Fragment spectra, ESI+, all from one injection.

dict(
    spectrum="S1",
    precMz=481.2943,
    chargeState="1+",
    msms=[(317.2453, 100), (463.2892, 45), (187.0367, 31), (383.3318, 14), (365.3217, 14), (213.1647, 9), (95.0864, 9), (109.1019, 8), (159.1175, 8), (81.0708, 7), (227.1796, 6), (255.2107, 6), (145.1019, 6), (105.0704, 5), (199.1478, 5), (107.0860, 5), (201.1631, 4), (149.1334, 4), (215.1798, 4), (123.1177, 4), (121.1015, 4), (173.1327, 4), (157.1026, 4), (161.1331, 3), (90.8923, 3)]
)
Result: Low-mass fragments fit 159.1175 C12H15+, 145.1019 C11H13+, 109.1019 C8H13+, 105.0704 C8H9+. No confident formula. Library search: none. RT 6.4 min.

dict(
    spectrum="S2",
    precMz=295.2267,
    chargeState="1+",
    msms=[(277.2165, 100, "C18H29O2+ loss of H2O"), (151.1119, 41, "C10H15O+"), (93.0705, 35, "C7H9+"), (81.0706, 31, "C6H9+"), (179.1432, 29, "C12H19O+"), (161.1327, 25, "C12H17+"), (107.0860, 25, "C8H11+"), (95.0861, 24, "C7H11+"), (147.1170, 22, "C11H15+"), (99.0809, 22, "C6H11O+"), (133.1015, 22, "C10H13+"), (135.1171, 22, "C10H15+"), (121.1015, 21), (79.0549, 21, "C6H7+"), (105.0703, 18, "C8H9+"), (109.1017, 17, "C8H13+"), (95.0497, 17, "C6H7O+"), (149.1328, 16, "C11H17+"), (119.0860, 15, "C9H11+"), (91.0548, 15, "C7H7+"), (83.0862, 13, "C6H11+"), (81.0342, 12, "C5H5O+"), (241.1953, 12, "C18H25+ loss of 3 H2O"), (259.2054, 11, "C18H27O+ loss of 2 H2O"), (295.2262, 9, "C18H31O3+ precursor"), (165.1276, 9, "C11H17O+"), (125.0964, 9, "C8H13O+"), (97.1018, 9, "C7H13+")]
)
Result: C18H31O3+; most likely C18H30O3 as [M+H]+. No structure assigned. Likely class: Fatty Acyls. RT 6.4 min.

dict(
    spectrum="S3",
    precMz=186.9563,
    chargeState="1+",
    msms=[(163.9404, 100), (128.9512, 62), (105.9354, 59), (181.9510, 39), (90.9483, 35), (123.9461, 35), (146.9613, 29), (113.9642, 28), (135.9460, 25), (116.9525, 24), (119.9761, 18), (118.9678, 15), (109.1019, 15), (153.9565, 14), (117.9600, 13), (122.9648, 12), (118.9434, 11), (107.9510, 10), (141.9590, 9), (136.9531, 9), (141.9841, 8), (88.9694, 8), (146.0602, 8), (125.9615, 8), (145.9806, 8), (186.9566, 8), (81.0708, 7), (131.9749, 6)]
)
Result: Likely inorganic or metal-containing ion. RT 6.4 min.

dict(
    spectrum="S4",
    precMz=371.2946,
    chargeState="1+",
    msms=[(371.2953, 100, "C25H39O2+ precursor"), (135.1168, 20, "C10H15+"), (95.0862, 19, "C7H11+"), (81.0707, 18, "C6H9+"), (149.1325, 17, "C11H17+"), (215.1795, 17, "C16H23+"), (109.1017, 16, "C8H13+"), (121.1014, 16), (161.1326, 16, "C12H17+"), (175.1488, 15, "C13H19+"), (339.2674, 15), (107.0860, 15, "C8H11+"), (147.1173, 15, "C11H15+"), (321.2580, 14, "C24H33+ loss of CH6O2"), (119.0859, 13, "C9H11+"), (133.1014, 12, "C10H13+"), (235.1702, 11, "C15H23O2+"), (93.0705, 10, "C7H9+"), (243.2106, 10, "C18H27+"), (261.1856, 10, "C17H25O2+"), (105.0703, 9, "C8H9+"), (201.1638, 9, "C15H21+"), (229.1957, 9, "C17H25+"), (289.2172, 8, "C19H29O2+ loss of C6H10"), (211.1488, 8, "C16H19+"), (115.0757, 8, "C6H11O2+"), (275.2010, 8, "C18H27O2+ loss of C7H12"), (163.1482, 7, "C12H19+")]
)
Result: Likely Methyl Deoxycholate, COC(=O)CCC(C)C1CCC2C3CCC4CC(O)CCC4(C)C3CC(O)C12C or a close isomer (C25H42O4, [M+H-2H2O]+). Likely class: Steroids and steroid derivatives. RT 6.5 min.
Structure candidates, most likely first: Methyl Deoxycholate, COC(=O)CCC(C)C1CCC2C3CCC4CC(O)CCC4(C)C3CC(O)C12C as [M+H-2H2O]+: 0.48; COC(=O)CCC(C)C1CCC2C3C(O)CC4CC(O)CCC4(C)C3CCC12C as [M+H-2H2O]+: 0.06; COC(=O)CCC(C)C1CCC2C3CCC4C=CCCC4(C)C3CC(O)C12C as [M+H-H2O]+: 0.05; COC(=O)CCC(C)C1CCC2C3CCC4CC(O)CCC4(C)C3C(O)CC12C as [M+H-2H2O]+: 0.05; CC(CCC(=O)O)C1(C)CCC2C3C(O)CC4CC(O)CCC4(C)C3CCC21C as [M+H-2H2O]+: 0.03; other: 0.33

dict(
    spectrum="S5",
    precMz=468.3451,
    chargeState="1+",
    msms=[(75.0448, 100, "C3H7O2+"), (425.3036, 96, "C21H46O6P+ loss of C2H5N"), (98.9847, 66, "H4O4P+"), (327.3255, 43), (85.1019, 32, "C6H13+"), (155.0102, 30, "C3H8O5P+"), (173.0213, 23, "C3H10O6P+"), (142.0266, 21, "C2H9NO4P+"), (450.3337, 14), (468.3437, 14, "C23H51NO6P+ precursor"), (124.0165, 12, "C2H7NO3P+"), (97.1019, 12, "C7H13+"), (407.2932, 9, "C21H44O5P+ loss of C2H7NO"), (83.0864, 7, "C6H11+"), (111.1170, 6, "C8H15+"), (404.4179, 5), (254.0392, 5), (332.7567, 5)]
)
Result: A weak lead: LPE O-18:0, C23H50NO6P, [M+H]+. RT 6.5 min.

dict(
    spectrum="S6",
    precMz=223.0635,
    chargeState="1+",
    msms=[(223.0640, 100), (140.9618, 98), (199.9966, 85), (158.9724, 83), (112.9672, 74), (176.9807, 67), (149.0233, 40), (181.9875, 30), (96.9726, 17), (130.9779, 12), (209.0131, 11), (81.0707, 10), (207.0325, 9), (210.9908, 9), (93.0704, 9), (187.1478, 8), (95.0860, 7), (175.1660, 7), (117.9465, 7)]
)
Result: Low-mass fragments fit 95.0860 C7H11+, 93.0704 C7H9+. No confident formula. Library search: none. RT 6.6 min.

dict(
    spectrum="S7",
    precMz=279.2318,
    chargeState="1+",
    msms=[(149.0235, 100), (279.2318, 82, "C18H31O2+ precursor"), (81.0705, 59, "C6H9+"), (95.0861, 55, "C7H11+"), (147.1169, 36, "C11H15+"), (99.0809, 32, "C6H11O+"), (165.1275, 23, "C11H17O+"), (109.1016, 23, "C8H13+"), (261.2214, 20, "C18H29O+ loss of H2O"), (243.2110, 14, "C18H27+ loss of 2 H2O"), (123.1171, 13, "C9H15+"), (121.1014, 12), (137.1325, 12, "C10H17+"), (135.1169, 12, "C10H15+"), (93.0705, 11, "C7H9+"), (163.1482, 10, "C12H19+"), (107.0860, 10, "C8H11+"), (173.1325, 9), (131.0857, 8, "C10H11+"), (91.0548, 8, "C7H7+"), (79.0548, 8, "C6H7+"), (149.1325, 8, "C11H17+"), (153.1273, 7, "C10H17O+"), (105.0703, 7, "C8H9+"), (145.1013, 7, "C11H13+"), (163.1118, 7, "C11H15O+"), (119.0858, 6, "C9H11+"), (83.0862, 6, "C6H11+")]
)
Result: Ion formula C18H31O2+; adduct and structure open. Likely class: Fatty Acyls. RT 6.6 min.

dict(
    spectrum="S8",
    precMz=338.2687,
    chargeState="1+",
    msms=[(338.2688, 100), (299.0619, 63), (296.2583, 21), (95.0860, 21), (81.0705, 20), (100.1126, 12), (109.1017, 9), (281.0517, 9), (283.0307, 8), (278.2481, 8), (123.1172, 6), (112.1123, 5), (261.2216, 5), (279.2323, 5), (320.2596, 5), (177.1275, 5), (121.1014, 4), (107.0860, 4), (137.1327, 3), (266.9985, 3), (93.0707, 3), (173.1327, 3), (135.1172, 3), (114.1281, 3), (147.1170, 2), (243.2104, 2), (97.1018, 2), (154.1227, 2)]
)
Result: Precursor loses C2H2O to 296.2583, C2H4O2 to 278.2481. Low-mass fragments fit 137.1327 C10H17+, 123.1172 C9H15+, 112.1123 C7H14N+, 109.1017 C8H13+, 107.0860 C8H11+, 100.1126 C6H14N+, 95.0860 C7H11+, 81.0705 C6H9+. No confident formula. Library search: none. RT 6.6 min.

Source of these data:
Sample origin: Mus musculus
Instrument: Q Exactive
Extract: methanol-water (4:1)
Health: healthy
Treatment: iron-supplemented diet (0.6% Fe)
Time: day 0
Material: feces
Method: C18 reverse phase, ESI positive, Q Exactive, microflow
Dataset: 09182020 Mouse diet study microflow
Tags: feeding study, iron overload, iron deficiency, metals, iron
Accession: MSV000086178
